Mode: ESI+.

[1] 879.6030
Dominant (50-100%)	879.6024 [C44H88NaO15+ (precursor)]
Minor (0-15%)	311.2944 [C20H39O2+]	312.3003	595.3303 [C26H52NaO13+]	875.6511	876.5735	876.6584
Call: Ion formula probably C44H88NaO15+. This ion alone may not settle the call. (p = 0.72). Retention 7.8 min.

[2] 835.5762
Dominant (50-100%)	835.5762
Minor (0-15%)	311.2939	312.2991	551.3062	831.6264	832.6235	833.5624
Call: Ion formula probably C42H84NaO14+. This ion alone may not settle the call. Retention 7.8 min.

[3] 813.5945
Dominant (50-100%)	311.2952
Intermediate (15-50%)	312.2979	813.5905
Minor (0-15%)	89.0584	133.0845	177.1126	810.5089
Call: Ion formula probably C42H85O14+. A better scan would help confirm this. Retention 7.8 min.

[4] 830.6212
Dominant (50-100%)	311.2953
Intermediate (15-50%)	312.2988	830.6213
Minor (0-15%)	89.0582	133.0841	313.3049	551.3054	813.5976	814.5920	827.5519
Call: Ion formula probably C42H88NO14+. A better scan would help confirm this. Retention 7.8 min.

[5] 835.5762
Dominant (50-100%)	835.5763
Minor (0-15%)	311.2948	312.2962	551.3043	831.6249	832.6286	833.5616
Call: Ion formula probably C42H84NaO14+. This ion alone may not settle the call. Retention 7.9 min.

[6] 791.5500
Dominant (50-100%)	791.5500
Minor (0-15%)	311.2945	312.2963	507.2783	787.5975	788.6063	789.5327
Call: Ion formula probably C41H80N2O10P+. A better scan would help confirm this. Retention 7.9 min.

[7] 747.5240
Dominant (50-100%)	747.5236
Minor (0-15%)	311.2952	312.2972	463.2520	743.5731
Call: Tentatively CCCCCCCCCCCCCCCCCC(=O)OCCOCCOCCOCCOCCOCCOCCOCCOCCOCCO or a related isomer (C38H76O12, [M+Na]+). Retention 7.9 min.

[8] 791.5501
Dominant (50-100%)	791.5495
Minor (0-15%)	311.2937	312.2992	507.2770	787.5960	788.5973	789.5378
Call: Composition C40H80NaO13+; not identified further. This ion alone may not settle the call. Retention 7.9 min.

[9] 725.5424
Dominant (50-100%)	311.2945 [C20H39O2+]
Intermediate (15-50%)	312.2987
Minor (0-15%)	89.0586	133.0854 [C6H13O3+]	177.1117	221.1385	443.3708	725.5417 [C38H77O12+ (precursor)]
Call: Tentatively CCCCCCCCCCCCCCCCCC(=O)OCCOCCOCCOCCOCCOCCOCCOCCOCCOCCO or a related isomer (C38H76O12, [M+H]+). (p = 0.58). Retention 7.9 min.
Candidates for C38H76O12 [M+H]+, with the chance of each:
0.58 CCCCCCCCCCCCCCCCCC(=O)OCCOCCOCCOCCOCCOCCOCCOCCOCCOCCO
0.42 not listed

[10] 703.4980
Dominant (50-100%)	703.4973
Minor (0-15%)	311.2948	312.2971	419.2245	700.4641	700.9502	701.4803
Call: Composition C36H72NaO11+; not identified further. A better scan would help confirm this. Retention 7.9 min.

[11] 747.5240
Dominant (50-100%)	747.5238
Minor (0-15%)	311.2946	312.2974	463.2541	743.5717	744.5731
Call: Ion formula probably C38H76NaO12+. Retention 7.9 min.

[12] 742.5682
Dominant (50-100%)	311.2944 [C20H39O2+]
Intermediate (15-50%)	312.2978	742.5676 [C38H80NO12+ (precursor)]
Minor (0-15%)	89.0586	133.0865 [C6H13O3+]	463.2487	681.5150 [C36H73O11+ loss of C2H7NO]	682.5189	725.5466	726.5522
Call: Ion formula probably C38H80NO12+. This ion alone may not settle the call. (p = 0.74). Retention 7.9 min.

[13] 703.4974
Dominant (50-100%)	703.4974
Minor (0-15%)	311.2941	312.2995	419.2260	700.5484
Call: Composition C36H72NaO11+; not identified further. A better scan would help confirm this. Retention 7.9 min.

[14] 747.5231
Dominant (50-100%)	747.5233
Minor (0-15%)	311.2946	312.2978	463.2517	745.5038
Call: Ion formula probably C38H76NaO12+. Retention 7.9 min.

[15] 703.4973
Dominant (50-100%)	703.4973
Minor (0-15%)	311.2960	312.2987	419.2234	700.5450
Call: Tentatively CCCCCCCCCCCCCCCCCC(=O)OCCOCCOCCOCCOCCOCCOCCOCCOCCO or a related isomer (C36H72O11, [M+Na]+). Retention 7.9 min.
